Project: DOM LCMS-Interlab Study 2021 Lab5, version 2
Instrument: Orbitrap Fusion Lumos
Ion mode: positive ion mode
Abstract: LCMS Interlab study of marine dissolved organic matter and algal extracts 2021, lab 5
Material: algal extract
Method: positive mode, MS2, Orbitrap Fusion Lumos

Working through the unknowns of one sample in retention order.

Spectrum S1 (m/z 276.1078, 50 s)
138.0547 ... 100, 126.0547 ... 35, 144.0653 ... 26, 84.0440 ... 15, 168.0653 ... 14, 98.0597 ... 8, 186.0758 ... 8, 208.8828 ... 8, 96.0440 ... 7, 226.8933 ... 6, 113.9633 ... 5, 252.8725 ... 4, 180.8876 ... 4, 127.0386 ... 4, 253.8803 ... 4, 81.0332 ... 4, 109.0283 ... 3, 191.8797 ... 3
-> Likely N-Acetylmuramic Acid, CC(=O)NC1C(O)OC(CO)C(O)C1OC(C)C(=O)O (C11H19NO8, [M+H-H2O]+). Likely class: Organooxygen compounds.
Candidates, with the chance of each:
N-Acetylmuramic Acid, CC(=O)NC1C(O)OC(CO)C(O)C1OC(C)C(=O)O as [M+H-H2O]+: 0.76
CC(O)=NC1C2OCC(O2)C(O)C1OC(C)C(=O)O as [M+H]+: 0.13
other: 0.11
Peaks:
84.0440 C4H6NO+
96.0440 C5H6NO+
98.0597 C5H8NO+
126.0547 C6H8NO2+
138.0547 C7H8NO2+
144.0653 C6H10NO3+
168.0653 C8H10NO3+
186.0758 C8H12NO4+ (C3H6O3 lost)

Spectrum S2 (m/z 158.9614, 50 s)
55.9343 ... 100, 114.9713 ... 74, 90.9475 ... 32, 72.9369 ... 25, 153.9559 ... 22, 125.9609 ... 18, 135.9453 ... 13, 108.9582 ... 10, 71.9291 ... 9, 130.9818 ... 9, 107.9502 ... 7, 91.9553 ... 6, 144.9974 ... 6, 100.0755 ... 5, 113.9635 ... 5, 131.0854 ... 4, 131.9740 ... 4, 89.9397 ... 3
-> Likely inorganic or metal-containing ion.

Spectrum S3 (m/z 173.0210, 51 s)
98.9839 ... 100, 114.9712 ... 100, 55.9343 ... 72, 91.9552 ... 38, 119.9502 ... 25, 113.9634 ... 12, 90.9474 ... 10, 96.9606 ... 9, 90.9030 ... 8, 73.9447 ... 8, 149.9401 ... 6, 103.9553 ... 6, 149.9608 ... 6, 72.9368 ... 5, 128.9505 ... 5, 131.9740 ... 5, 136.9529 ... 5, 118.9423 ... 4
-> Likely formula C3H9O6P ([M+H]+, ion C3H10O6P+). Much of the strong signal is not assigned to this ion.

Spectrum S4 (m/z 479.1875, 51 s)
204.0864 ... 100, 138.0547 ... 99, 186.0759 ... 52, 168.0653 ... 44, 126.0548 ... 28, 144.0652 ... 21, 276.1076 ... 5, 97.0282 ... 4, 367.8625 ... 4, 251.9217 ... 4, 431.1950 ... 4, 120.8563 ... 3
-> Likely (NAG)(NAM)-None, CC(=O)NC1C(OC2C(CO)OC(O)C(NC(C)=O)C2OC(C)C(=O)O)OC(CO)C(O)C1O or a close isomer (C19H32N2O13, [M+H-H2O]+). Likely class: Organooxygen compounds.
Candidates, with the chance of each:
(NAG)(NAM)-None, CC(=O)NC1C(OC2C(CO)OC(O)C(NC(C)=O)C2OC(C)C(=O)O)OC(CO)C(O)C1O as [M+H-H2O]+: 0.48
(NAG)(anNAM)-None, CC(=O)NC1C(OC2C3COC(O3)C(NC(C)=O)C2OC(C)C(=O)O)OC(CO)C(O)C1O as [M+H]+: 0.07
beta-MurNAc-(1->4)-GlcpNAc, CC(=O)NC1C(O)OC(CO)C(OC2OC(CO)C(O)C(OC(C)C(=O)O)C2NC(C)=O)C1O as [M+H-H2O]+: 0.07
CC(=O)NC1C(OC(=O)C(C)OC2C(O)C(CO)OC(O)C2NC(C)=O)OC(CO)C(O)C1O as [M+H-H2O]+: 0.03
other: 0.35
Peaks:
97.0282 C5H5O2+
126.0548 C6H8NO2+
138.0547 C7H8NO2+
144.0652 C6H10NO3+
168.0653 C8H10NO3+
186.0759 C8H12NO4+
204.0864 C8H14NO5+
276.1076 C11H18NO7+

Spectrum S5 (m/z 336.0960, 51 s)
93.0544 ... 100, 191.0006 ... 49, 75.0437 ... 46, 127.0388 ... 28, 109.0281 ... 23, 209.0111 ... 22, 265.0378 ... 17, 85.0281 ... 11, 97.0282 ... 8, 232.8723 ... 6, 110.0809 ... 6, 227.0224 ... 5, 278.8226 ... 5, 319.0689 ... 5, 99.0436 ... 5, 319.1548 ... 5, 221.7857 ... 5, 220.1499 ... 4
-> Tentatively O=S(=O)(O)CC1OC(OCC(O)CO)C(O)C(O)C1O or a related isomer (C9H18O10S, [M+NH4]+). Likely class: Glycerolipids.
Candidates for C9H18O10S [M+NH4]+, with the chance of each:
O=S(=O)(O)CC1OC(OCC(O)CO)C(O)C(O)C1O: 0.67
O=S(=O)(O)CC1OC(OC(CO)CO)C(O)C(O)C1O: 0.09
other: 0.24
Peaks:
75.0437 C3H7O2+
85.0281 C4H5O2+
93.0544 C3H9O3+
97.0282 C5H5O2+
99.0436 C5H7O2+
109.0281 C6H5O2+
127.0388 C6H7O3+
191.0006 C6H7O5S+
209.0111 C6H9O6S+
227.0224 C6H11O7S+
265.0378 C9H13O7S+ (H9NO3 lost)
319.0689 C9H19O10S+ (NH3 lost)

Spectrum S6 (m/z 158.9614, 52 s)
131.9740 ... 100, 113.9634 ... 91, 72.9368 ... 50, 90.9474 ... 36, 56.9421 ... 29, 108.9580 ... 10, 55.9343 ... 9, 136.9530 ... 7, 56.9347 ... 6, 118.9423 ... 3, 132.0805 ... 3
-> Likely inorganic or metal-containing ion.

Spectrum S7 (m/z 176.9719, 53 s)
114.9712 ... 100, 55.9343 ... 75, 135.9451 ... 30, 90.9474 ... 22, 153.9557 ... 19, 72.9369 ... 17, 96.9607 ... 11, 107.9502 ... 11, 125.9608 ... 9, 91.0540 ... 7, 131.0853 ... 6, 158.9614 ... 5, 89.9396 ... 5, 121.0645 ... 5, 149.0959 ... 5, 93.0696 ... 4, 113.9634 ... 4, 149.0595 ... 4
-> Likely inorganic or metal-containing ion.

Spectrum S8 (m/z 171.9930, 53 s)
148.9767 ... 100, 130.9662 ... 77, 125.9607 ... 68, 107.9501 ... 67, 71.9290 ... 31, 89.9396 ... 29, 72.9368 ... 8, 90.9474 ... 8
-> Likely inorganic or metal-containing ion.

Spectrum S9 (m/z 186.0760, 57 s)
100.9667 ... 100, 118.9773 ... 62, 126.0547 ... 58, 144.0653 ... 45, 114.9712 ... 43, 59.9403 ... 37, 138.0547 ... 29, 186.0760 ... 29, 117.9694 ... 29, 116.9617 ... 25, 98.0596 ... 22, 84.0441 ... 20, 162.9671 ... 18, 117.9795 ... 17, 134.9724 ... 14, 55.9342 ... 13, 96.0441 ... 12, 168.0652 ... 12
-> Ion formula C8H12NO4+; adduct and structure open. Much of the strong signal is not assigned to this ion.

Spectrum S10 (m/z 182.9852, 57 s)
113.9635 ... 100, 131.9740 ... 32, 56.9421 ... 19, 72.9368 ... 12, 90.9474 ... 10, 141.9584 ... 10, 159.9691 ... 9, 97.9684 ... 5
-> Likely inorganic or metal-containing ion.

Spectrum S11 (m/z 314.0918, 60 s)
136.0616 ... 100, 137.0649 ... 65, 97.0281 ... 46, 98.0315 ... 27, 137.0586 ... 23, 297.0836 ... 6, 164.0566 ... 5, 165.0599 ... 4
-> Likely 5'-Deoxy-5'-(methylsulfinyl)adenosine, C[S+]([O-])CC1OC(n2cnc3c(N)ncnc32)C(O)C1O or a close isomer (C11H15N5O4S, [M+H]+). Likely class: 5'-deoxyribonucleosides.
Candidates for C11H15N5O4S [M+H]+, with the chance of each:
5'-Deoxy-5'-(methylsulfinyl)adenosine, C[S+]([O-])CC1OC(n2cnc3c(N)ncnc32)C(O)C1O: 0.35
other: 0.65
Peaks:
97.0281 C5H5O2+
136.0616 C5H6N5+
137.0586 C8H9O2+
164.0566 C6H6N5O+

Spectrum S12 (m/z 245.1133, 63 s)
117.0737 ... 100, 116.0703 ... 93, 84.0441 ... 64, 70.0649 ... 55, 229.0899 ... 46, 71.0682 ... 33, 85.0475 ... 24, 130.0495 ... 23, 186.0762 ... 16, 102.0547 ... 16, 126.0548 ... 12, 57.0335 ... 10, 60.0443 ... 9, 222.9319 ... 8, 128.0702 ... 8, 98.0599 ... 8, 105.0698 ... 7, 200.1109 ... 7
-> Likely formula C10H16N2O5 ([M+H]+, ion C10H17N2O5+). Likely class: Carboxylic acids and derivatives.
Peaks:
57.0335 C3H5O+
60.0443 C2H6NO+
70.0649 C4H8N+
84.0441 C4H6NO+
98.0599 C5H8NO+
102.0547 C4H8NO2+
105.0698 C8H9+
116.0703 C5H10NO2+
126.0548 C6H8NO2+
128.0702 C6H10NO2+
130.0495 C5H8NO3+
186.0762 C8H12NO4+ (C2H5NO lost)

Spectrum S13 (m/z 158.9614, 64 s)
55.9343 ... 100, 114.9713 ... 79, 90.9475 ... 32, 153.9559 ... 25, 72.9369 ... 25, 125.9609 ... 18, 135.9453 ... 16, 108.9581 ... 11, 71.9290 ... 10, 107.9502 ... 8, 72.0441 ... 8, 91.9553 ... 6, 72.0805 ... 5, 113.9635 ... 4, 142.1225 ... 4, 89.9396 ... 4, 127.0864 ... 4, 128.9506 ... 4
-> Likely inorganic or metal-containing ion.

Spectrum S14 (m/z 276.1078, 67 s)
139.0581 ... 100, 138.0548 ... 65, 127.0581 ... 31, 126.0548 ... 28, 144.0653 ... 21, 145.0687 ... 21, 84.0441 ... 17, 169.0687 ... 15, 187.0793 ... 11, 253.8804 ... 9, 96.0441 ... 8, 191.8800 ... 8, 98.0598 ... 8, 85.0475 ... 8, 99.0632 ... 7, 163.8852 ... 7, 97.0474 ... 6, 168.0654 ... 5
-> Ion formula C11H18NO7+; adduct and structure open. Much of the strong signal is not assigned to this ion.

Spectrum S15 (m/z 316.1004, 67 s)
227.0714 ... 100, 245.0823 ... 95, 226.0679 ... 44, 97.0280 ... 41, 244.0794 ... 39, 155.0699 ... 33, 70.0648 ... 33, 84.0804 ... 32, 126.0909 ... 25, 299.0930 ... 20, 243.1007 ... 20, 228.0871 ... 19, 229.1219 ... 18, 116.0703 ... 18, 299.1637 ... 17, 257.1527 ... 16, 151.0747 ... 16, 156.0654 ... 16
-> Ion formula C11H19NNaO8+; adduct and structure open. This scan alone may not settle the call. Much of the strong signal is not assigned to this ion.

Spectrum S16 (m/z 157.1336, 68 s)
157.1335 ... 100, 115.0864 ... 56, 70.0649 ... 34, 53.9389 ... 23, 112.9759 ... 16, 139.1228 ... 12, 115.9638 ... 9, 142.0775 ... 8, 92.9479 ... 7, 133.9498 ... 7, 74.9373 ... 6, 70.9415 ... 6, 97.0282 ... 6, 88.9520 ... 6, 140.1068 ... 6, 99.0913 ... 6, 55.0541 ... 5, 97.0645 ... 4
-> Likely formula C8H16N2O ([M+H]+, ion C8H17N2O+).
Peaks:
55.0541 C4H7+
70.0649 C4H8N+ (C4H9NO lost)
97.0645 C6H9O+ (C2H8N2 lost)
99.0913 C5H11N2+ (C3H6O lost)
115.0864 C5H11N2O+ (C3H6 lost)
139.1228 C8H15N2+ (H2O lost)
140.1068 C8H14NO+ (NH3 lost)
157.1335 precursor

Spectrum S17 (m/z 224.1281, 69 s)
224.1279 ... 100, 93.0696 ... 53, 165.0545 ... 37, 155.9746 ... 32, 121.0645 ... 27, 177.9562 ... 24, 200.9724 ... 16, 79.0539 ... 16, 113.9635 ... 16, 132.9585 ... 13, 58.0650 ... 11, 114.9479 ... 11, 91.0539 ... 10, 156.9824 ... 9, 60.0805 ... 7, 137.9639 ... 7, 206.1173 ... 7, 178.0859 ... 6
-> Tentative composition C12H18NO3+.
Peaks:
58.0650 C3H8N+
60.0805 C3H10N+
79.0539 C6H7+
91.0539 C7H7+
93.0696 C7H9+
121.0645 C8H9O+
165.0545 C9H9O3+ (C3H9N lost)
178.0859 C10H12NO2+ (C2H6O lost)
206.1173 C12H16NO2+ (H2O lost)
224.1279 precursor

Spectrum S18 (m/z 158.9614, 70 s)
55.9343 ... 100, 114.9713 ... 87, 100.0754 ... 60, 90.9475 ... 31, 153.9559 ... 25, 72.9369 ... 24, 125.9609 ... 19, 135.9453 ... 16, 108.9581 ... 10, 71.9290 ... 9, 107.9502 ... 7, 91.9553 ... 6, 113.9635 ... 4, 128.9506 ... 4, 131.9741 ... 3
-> Likely inorganic or metal-containing ion.

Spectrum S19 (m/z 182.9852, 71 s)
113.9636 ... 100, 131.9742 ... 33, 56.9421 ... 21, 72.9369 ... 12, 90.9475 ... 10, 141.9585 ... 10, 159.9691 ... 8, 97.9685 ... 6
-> Likely inorganic or metal-containing ion.

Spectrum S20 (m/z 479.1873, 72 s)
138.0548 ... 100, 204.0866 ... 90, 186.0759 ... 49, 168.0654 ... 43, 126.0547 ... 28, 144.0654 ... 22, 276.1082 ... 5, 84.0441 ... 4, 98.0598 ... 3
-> Likely (NAG)(NAM)-None, CC(=O)NC1C(OC2C(CO)OC(O)C(NC(C)=O)C2OC(C)C(=O)O)OC(CO)C(O)C1O or a close isomer (C19H32N2O13, [M+H-H2O]+).
Candidates, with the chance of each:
(NAG)(NAM)-None, CC(=O)NC1C(OC2C(CO)OC(O)C(NC(C)=O)C2OC(C)C(=O)O)OC(CO)C(O)C1O as [M+H-H2O]+: 0.48
(NAG)(anNAM)-None, CC(=O)NC1C(OC2C3COC(O3)C(NC(C)=O)C2OC(C)C(=O)O)OC(CO)C(O)C1O as [M+H]+: 0.07
beta-MurNAc-(1->4)-GlcpNAc, CC(=O)NC1C(O)OC(CO)C(OC2OC(CO)C(O)C(OC(C)C(=O)O)C2NC(C)=O)C1O as [M+H-H2O]+: 0.07
CC(=O)NC1C(OC(=O)C(C)OC2C(O)C(CO)OC(O)C2NC(C)=O)OC(CO)C(O)C1O as [M+H-H2O]+: 0.03
other: 0.35
Peaks:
84.0441 C4H6NO+
126.0547 C6H8NO2+
138.0548 C7H8NO2+
144.0654 C6H10NO3+
168.0654 C8H10NO3+
186.0759 C8H12NO4+
204.0866 C8H14NO5+

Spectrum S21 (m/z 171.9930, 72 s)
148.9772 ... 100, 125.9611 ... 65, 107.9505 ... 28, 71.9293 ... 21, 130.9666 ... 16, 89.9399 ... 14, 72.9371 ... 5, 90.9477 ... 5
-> Likely inorganic or metal-containing ion.

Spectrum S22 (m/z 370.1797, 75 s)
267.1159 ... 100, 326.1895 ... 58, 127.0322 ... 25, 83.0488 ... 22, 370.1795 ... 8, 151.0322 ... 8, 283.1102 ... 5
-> Losses from the precursor: CO2 to 326.1895. Ranked ion formulas (unconfirmed): C17H28N3O4S+ 0.76; C25H24NO2+ 0.19. The first would be C17H27N3O4S as [M+H]+. If C17H28N3O4S+: fragment formulas: 326.1895 C16H28N3O2S+, 283.1102 C13H19N2O3S+, 267.1159 C13H19N2O2S+, 151.0322 C7H7N2S+, 127.0322 C5H7N2S+, 83.0488 C5H7O+. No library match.

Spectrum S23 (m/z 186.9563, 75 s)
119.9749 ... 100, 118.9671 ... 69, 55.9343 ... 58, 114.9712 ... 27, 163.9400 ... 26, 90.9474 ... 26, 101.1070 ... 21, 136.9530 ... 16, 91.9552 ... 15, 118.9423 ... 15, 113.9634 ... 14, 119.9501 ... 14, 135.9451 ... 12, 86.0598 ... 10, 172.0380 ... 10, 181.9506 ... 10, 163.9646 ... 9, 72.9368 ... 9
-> Likely inorganic or metal-containing ion.

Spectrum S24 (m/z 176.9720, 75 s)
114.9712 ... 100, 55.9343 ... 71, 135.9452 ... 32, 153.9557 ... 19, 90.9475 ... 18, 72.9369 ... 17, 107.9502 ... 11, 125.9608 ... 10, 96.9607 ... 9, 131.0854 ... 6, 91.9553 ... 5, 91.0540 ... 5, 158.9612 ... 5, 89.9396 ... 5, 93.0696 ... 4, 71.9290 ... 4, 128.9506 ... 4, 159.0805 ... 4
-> Likely inorganic or metal-containing ion.

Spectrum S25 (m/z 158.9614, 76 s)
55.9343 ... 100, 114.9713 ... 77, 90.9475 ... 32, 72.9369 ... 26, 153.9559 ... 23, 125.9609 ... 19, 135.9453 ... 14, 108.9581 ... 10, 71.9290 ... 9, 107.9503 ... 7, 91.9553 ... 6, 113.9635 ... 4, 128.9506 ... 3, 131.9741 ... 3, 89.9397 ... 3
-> Likely inorganic or metal-containing ion.
